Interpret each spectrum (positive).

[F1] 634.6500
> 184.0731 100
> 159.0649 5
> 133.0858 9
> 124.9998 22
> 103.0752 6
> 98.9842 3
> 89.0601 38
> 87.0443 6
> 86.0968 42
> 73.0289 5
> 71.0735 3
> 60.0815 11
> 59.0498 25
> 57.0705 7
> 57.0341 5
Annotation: By mass alone: 89.0601 C4H9O2+, 87.0443 C4H7O2+, 86.0968 C5H12N+, 73.0289 C3H5O2+, 60.0815 C3H10N+, 59.0498 C3H7O+, 57.0705 C4H9+, 57.0341 C3H5O+. Elutes at 535 s.

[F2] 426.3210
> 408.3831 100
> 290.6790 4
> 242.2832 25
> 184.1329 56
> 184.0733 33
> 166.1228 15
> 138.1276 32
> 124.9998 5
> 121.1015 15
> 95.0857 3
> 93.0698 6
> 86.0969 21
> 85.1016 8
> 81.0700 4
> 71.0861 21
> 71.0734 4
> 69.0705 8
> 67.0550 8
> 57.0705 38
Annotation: By mass alone: 121.1015 C9H13+, 86.0969 C5H12N+, 85.1016 C6H13+, 71.0861 C5H11+, 69.0705 C5H9+, 67.0550 C5H7+, 57.0705 C4H9+. Elutes at 535 s.

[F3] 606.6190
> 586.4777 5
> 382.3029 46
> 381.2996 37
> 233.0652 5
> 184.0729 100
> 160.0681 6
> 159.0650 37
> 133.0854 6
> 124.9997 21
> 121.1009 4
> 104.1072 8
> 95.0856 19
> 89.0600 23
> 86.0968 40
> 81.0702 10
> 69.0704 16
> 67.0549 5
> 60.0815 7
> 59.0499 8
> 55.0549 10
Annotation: By mass alone: 104.1072 C5H14NO+, 95.0856 C7H11+, 89.0600 C4H9O2+, 86.0968 C5H12N+, 81.0702 C6H9+, 69.0704 C5H9+, 60.0815 C3H10N+, 59.0499 C3H7O+, 55.0549 C4H7+. Elutes at 535 s.

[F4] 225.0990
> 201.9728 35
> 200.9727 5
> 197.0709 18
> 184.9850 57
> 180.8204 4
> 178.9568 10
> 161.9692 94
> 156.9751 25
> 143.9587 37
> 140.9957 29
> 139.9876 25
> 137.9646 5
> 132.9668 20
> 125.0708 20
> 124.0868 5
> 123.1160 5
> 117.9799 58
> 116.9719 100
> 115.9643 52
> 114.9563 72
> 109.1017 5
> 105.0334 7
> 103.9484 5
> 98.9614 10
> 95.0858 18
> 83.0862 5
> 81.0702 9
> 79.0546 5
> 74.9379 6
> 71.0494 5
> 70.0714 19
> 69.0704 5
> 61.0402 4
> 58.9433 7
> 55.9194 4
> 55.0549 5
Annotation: Reads as inorganic or metal-containing ion. A better scan would help confirm this. (p = 0.78). Elutes at 534 s.

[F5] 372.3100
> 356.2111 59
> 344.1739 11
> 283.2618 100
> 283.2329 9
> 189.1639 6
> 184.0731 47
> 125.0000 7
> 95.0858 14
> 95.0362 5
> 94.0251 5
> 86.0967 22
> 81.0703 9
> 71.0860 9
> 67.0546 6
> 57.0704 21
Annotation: By mass alone: 95.0858 C7H11+, 86.0967 C5H12N+, 81.0703 C6H9+, 71.0860 C5H11+, 67.0546 C5H7+, 57.0704 C4H9+. Elutes at 535 s.

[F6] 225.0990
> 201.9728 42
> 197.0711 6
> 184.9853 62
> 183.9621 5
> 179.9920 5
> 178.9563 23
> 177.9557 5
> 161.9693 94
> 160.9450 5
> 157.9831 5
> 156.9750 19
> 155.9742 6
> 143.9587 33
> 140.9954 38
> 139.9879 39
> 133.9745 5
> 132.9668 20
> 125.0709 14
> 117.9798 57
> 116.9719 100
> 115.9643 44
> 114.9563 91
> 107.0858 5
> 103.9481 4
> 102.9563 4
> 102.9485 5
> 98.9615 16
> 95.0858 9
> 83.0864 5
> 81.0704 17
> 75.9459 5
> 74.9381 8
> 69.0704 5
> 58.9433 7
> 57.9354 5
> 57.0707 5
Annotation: Reads as inorganic or metal-containing ion. A better scan would help confirm this. (p = 0.78). Elutes at 535 s.

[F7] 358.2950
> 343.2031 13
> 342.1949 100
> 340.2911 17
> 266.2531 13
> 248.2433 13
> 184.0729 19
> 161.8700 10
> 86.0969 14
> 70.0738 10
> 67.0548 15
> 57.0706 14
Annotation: Composition C20H40NO4+; not identified further. A better scan would help confirm this. Elutes at 535 s.

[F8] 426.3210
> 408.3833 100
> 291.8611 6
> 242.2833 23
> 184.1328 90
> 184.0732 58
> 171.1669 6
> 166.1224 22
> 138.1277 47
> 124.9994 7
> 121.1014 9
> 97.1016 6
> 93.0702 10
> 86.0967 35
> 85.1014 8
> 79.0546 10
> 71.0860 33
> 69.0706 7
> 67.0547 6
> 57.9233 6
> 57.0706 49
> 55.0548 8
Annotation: By mass alone: 121.1014 C9H13+, 97.1016 C7H13+, 93.0702 C7H9+, 86.0967 C5H12N+, 85.1014 C6H13+, 79.0546 C6H7+, 71.0860 C5H11+, 69.0706 C5H9+, 67.0547 C5H7+, 57.0706 C4H9+, 55.0548 C4H7+. Elutes at 536 s.

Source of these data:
Species: Papio
MS platform: Q Exactive
Preparation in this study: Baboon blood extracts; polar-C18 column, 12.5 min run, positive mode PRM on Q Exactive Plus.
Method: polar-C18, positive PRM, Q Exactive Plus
Material: blood
Dataset: Massive UTEP BB Pos PRM 04192019
